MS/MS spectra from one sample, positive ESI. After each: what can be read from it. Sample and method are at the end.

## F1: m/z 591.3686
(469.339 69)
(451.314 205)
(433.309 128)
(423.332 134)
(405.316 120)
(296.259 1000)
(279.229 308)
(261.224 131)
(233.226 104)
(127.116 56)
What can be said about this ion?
The ion is C37H51O6+. This ion alone may not settle the call. Much of the strong signal is not assigned to this ion. Elutes at 7.3 min.

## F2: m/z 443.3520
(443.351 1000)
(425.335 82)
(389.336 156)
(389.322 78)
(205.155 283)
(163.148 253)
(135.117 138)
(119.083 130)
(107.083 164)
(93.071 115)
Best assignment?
Tentative composition C29H47O3+. Elutes at 7.3 min.

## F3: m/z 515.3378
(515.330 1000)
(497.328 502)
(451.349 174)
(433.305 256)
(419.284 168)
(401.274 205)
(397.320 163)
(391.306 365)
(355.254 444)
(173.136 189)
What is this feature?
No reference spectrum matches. No confident formula. Losses from the precursor: H2O to 497.328. Elutes at 7.4 min.

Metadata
Source given for the study: unidentified soil organisms
Mass spectrometer: TripleTOF 5600
Material: soil
Method: positive mode, TripleTOF 5600
Data set: Nitrogen deposition soil samples
Accession: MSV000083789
